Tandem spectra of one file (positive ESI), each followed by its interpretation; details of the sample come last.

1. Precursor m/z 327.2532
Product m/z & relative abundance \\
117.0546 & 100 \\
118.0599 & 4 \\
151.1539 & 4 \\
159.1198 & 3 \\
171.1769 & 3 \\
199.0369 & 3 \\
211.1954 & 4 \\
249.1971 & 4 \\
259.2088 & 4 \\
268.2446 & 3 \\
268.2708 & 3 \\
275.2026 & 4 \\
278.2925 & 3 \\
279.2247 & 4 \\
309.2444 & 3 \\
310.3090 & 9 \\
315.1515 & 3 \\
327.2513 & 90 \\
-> Best ion formula, uncertain: C19H35O4+. Estimated probability 0.54. Observed at 354 s.
Annotated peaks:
  m/z 327.2513 precursor
  m/z 275.2026 C18H27O2+ loss of CH8O2
  m/z 117.0546 C5H9O3+

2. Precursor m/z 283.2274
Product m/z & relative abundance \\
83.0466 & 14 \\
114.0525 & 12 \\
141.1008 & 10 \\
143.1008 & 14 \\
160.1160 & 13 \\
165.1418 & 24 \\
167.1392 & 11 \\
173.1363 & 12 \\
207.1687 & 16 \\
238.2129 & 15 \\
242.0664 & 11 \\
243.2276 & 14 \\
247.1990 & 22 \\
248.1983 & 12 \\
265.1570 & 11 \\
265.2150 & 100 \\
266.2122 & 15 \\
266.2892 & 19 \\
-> Best ion formula, uncertain: C17H31O3+. This scan alone may not settle the call. Much of the strong signal is not assigned to this ion. Observed at 356 s.

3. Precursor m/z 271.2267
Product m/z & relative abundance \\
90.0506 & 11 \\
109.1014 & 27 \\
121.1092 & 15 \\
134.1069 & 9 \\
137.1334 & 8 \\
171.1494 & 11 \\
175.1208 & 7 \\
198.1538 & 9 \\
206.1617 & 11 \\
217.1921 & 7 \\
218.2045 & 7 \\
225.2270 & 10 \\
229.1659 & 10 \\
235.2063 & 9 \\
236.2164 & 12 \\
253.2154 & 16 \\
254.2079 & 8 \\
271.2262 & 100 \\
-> Best ion formula, uncertain: C16H31O3+. Observed at 354 s.

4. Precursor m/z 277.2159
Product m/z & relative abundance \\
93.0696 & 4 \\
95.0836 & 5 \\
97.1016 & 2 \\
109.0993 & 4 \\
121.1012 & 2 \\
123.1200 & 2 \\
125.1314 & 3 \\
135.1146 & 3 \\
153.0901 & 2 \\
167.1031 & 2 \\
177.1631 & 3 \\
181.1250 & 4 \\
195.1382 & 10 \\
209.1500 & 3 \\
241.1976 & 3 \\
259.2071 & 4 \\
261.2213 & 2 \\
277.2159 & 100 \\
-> Composition C18H29O2+; not identified further. This scan alone may not settle the call. Observed at 355 s.

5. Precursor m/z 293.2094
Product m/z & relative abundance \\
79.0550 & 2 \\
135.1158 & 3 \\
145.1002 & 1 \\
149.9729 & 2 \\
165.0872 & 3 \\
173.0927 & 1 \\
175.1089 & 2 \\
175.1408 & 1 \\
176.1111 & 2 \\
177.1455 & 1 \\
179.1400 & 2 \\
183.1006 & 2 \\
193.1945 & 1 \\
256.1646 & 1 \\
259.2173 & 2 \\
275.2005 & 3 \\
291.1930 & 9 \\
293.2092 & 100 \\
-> Composition C18H29O3+; not identified further. This scan alone may not settle the call. Observed at 351 s.

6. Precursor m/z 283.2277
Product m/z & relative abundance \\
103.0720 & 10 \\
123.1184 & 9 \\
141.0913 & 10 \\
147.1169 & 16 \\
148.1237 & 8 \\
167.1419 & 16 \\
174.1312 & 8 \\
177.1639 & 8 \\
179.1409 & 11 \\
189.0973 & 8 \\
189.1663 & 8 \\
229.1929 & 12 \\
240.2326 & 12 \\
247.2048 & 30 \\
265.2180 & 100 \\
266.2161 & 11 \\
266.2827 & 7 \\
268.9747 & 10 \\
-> Best ion formula, uncertain: C17H31O3+. Estimated probability 0.80. Observed at 354 s.
Annotated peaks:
  m/z 265.2180 C17H29O2+ loss of H2O
  m/z 247.2048 C17H27O+ loss of 2 H2O
  m/z 177.1639 C13H21+
  m/z 147.1169 C11H15+
  m/z 141.0913 C8H13O2+

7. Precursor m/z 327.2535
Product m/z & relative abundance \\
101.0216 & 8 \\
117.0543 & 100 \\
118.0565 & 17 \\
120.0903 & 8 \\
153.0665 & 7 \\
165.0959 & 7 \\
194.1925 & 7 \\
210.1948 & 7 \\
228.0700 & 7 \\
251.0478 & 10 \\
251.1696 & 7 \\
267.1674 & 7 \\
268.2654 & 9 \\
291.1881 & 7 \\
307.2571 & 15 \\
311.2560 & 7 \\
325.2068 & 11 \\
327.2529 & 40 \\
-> Best ion formula, uncertain: C19H35O4+. This scan alone may not settle the call. Estimated probability 0.86. Observed at 352 s.
Annotated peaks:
  m/z 327.2529 precursor
  m/z 117.0543 C5H9O3+

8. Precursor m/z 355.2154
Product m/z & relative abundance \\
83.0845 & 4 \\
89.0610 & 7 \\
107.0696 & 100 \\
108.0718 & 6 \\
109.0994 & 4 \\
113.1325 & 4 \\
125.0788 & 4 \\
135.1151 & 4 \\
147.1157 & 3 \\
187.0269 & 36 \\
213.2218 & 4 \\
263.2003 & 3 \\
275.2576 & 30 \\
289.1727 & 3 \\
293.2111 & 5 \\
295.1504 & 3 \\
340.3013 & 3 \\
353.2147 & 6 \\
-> Likely 2-(2-dodecoxyethoxy)ethyl hydrogen sulfate, CCCCCCCCCCCCOCCOCCOS(=O)(=O)O or a close isomer (C16H34O6S, [M+H]+). Class: Organic sulfuric acids and derivatives. Estimated probability 0.72. Observed at 353 s.
Chance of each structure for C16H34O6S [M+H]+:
  2-(2-dodecoxyethoxy)ethyl hydrogen sulfate, CCCCCCCCCCCCOCCOCCOS(=O)(=O)O: 0.72
  other: 0.28
Annotated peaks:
  m/z 275.2576 C16H35O3+ loss of SO3
  m/z 187.0269 C4H11O6S+
  m/z 107.0696 C4H11O3+
  m/z 89.0610 C4H9O2+

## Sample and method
Organism: Homo sapiens
Instrument: maXis
Preparation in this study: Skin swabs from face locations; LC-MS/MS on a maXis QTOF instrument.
Material: facial skin swab
Treatment: Colgate facial cleanser
Time: day 14, 4 hours after use
Study: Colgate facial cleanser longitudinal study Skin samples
Keywords: Facial cleanser, skin, temporal
Accession: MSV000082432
